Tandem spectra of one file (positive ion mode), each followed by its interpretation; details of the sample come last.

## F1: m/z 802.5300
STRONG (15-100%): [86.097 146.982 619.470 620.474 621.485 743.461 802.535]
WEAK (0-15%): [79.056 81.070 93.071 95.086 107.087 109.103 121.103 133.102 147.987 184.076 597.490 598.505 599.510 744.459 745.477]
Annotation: Mass differences fit C3H9N to 743.461. Low-mass fragments fit 95.086 C7H11+, 93.071 C7H9+, 86.097 C5H12N+, 81.070 C6H9+. Retention 6.5 min.

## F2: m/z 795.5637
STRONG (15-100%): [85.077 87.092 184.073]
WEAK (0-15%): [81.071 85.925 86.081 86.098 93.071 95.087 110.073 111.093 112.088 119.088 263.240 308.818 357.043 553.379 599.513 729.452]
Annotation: Ion formula probably C42H81N2NaO8P+. Another ion of the same compound would help confirm this. Retention 6.5 min.
Annotated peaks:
87.092 C4H11N2+
85.077 C4H9N2+
81.071 C6H9+

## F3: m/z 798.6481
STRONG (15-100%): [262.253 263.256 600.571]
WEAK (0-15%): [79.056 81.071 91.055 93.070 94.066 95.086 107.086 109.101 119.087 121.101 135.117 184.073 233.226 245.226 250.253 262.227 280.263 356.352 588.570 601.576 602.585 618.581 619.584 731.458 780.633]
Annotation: A weak lead: HexCer 40:2;O3, C46H87NO9, [M+H]+. Retention 6.5 min.
Annotated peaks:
619.584 C44H75O+
618.581 C40H76NO3+
280.263 C18H34NO+
262.253 C18H32N+
250.253 C17H32N+
121.101 C9H13+
94.066 C6H8N+
81.071 C6H9+

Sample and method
Acquired on: Q-Exactive
Run type: blank
Method: Q-Exactive LC-MS/MS
Dataset: 3D-Maize I
